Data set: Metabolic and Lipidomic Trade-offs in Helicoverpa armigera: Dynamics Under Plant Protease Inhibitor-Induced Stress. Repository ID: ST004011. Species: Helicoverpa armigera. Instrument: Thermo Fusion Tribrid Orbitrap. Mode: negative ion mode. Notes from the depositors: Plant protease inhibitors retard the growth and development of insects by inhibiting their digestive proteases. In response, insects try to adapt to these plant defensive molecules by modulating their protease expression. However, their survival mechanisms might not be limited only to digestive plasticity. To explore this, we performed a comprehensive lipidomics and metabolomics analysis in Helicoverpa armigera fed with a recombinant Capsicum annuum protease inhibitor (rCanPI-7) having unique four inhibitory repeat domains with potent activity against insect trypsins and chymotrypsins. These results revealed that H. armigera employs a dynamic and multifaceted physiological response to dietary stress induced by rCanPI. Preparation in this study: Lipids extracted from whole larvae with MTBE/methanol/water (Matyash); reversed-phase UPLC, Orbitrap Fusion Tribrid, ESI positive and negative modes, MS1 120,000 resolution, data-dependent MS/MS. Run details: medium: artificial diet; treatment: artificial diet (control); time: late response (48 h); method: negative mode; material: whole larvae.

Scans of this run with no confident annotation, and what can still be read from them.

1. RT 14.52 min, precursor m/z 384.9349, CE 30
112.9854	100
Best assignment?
Reads as salt cluster ion (C6O6F9Na2-). Confidence 0.96.

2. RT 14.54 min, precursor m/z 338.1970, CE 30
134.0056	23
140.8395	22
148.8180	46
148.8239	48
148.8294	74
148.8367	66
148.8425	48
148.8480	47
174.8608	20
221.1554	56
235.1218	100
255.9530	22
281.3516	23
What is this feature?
Ion formula probably C18H28NO5-. This scan alone may not settle the call. Much of the strong signal is not assigned to this ion.

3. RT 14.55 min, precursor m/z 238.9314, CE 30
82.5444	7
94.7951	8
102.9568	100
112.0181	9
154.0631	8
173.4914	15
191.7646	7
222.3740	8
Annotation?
Reads as inorganic or metal-containing ion. This scan alone may not settle the call. Confidence 0.78.

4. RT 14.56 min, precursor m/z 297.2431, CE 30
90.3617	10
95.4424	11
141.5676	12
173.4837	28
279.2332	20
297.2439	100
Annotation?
The ion is C18H33O3-. This scan alone may not settle the call.

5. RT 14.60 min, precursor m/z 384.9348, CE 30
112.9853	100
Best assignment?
Reads as salt cluster ion (C6O6F9Na2-). Confidence 0.96.

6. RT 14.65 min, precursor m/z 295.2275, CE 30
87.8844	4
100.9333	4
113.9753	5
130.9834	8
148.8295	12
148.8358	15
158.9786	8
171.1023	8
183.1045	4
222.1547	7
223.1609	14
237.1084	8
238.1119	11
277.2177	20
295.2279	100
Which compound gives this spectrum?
The ion is C18H31O3-.

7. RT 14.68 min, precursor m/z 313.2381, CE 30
75.0086	20	C2H3O3-
99.0813	5	C6H11O-
125.0970	4	C8H13O-
127.1130	2	C8H15O-
129.0923	16	C7H13O2-
139.1125	2	C9H15O-
148.8300	5
155.1075	3	C9H15O2-
157.1233	2	C9H17O2-
171.1028	9	C9H15O3-
183.1389	37	C11H19O2-
195.1391	5	C12H19O2-
201.1132	49	C10H17O4-
255.2332	18	C16H31O2-
277.2170	12	C18H29O2-
295.2283	19	C18H31O3-
311.2230	4
313.2386	100	C18H33O4- (precursor)
Identity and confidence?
Probably FA 18:1;O2, C18H34O4, as [M-H]-. Confidence 0.77.

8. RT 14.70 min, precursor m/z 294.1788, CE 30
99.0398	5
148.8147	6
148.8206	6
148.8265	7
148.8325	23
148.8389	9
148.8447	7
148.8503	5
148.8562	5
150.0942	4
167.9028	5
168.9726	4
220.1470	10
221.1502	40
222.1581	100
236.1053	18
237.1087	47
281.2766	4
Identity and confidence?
The ion is C17H25O4-. The selected precursor is its M+1 isotope peak.

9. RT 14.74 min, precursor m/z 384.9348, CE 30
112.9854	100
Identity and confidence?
Reads as salt cluster ion (C6O6F9Na2-). Confidence 0.96.

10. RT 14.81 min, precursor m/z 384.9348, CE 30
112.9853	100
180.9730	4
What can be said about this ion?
Reads as inorganic or metal-containing ion. Confidence 0.80.

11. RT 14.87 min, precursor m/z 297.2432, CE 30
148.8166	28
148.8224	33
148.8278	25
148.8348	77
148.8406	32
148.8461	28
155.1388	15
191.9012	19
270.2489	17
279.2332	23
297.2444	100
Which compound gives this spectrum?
The ion is C18H33O3-. This scan alone may not settle the call. Much of the strong signal is not assigned to this ion.

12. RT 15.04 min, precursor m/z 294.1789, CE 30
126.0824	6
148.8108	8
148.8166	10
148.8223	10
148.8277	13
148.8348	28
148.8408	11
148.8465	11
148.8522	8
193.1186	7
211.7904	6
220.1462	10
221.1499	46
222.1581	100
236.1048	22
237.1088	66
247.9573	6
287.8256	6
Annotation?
The ion is C17H25O4-. The selected precursor is its M+1 isotope peak.

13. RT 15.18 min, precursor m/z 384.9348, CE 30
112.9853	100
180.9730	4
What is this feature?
Reads as salt cluster ion (C6O6F9Na2-). Confidence 0.96.

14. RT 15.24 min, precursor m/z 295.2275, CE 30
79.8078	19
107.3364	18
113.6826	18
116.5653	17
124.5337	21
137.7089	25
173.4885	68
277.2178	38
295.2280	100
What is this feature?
The ion is C18H31O3-. This scan alone may not settle the call. Much of the strong signal is not assigned to this ion.

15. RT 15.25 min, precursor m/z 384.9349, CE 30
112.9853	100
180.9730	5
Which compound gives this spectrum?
Reads as salt cluster ion (C6O6F9Na2-). Confidence 0.96.

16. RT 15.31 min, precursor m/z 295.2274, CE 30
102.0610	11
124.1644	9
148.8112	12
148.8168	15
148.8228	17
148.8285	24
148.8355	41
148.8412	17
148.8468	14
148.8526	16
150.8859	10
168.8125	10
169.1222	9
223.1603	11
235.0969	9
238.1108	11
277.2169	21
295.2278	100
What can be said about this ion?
The ion is C18H31O3-. This scan alone may not settle the call. Much of the strong signal is not assigned to this ion.

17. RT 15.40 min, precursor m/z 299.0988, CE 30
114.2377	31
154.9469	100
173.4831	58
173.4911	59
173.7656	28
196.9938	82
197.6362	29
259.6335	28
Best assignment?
Ion formula probably C10H19O10-. This scan alone may not settle the call. Much of the strong signal is not assigned to this ion.

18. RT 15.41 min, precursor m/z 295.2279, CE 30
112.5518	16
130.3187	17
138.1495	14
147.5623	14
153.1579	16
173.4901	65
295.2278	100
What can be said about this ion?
Ion formula probably C18H31O3-. This scan alone may not settle the call. Much of the strong signal is not assigned to this ion.

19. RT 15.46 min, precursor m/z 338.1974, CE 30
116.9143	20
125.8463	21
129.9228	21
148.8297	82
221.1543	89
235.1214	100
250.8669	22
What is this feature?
Ion formula probably C18H28NO5-. This scan alone may not settle the call.

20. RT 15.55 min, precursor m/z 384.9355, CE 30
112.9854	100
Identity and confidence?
Reads as inorganic or metal-containing ion. This scan alone may not settle the call. Confidence 0.78.

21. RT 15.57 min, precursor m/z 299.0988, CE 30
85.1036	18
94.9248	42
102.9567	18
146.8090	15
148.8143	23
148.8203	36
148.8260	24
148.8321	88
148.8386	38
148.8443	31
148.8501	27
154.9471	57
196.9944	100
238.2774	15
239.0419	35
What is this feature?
Ion formula probably C10H19O10-. This scan alone may not settle the call. Much of the strong signal is not assigned to this ion.

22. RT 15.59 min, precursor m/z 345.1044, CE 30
79.9890	8
103.0610	7
129.8365	9
153.1425	8
196.9939	45	C4H5O9-
239.0413	100	C7H11O9-
257.0522	10	C7H13O10-
342.8885	9
Identity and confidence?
Ion formula probably C11H21O12-. This ion alone may not settle the call. Confidence 0.68.

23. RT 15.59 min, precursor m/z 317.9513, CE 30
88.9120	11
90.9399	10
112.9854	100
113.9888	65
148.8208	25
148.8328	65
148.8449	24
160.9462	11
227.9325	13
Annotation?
Reads as inorganic or metal-containing ion. Confidence 0.80.

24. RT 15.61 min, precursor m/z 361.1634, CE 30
89.0240	12	C3H5O3-
131.8347	7
157.0117	8	C4H6NaO5-
163.2006	7
189.8527	7
220.1467	12	C14H20O2-•
221.1545	75	C14H21O2-
236.1053	100	C13H16O4-•
293.1782	8
316.1990	7
350.9520	7
What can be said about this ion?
Tentatively CC(C)(C)C1=CC(O)(CCC(=O)O)C=C(C(C)(C)C)C1=O (C17H26O4, [M-H+HCOONa]-). This ion alone may not settle the call. Confidence 0.62.

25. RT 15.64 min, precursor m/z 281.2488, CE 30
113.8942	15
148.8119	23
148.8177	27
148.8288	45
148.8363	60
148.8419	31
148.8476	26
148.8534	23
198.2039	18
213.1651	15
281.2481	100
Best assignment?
Reads as inorganic or metal-containing ion. Confidence 0.80.
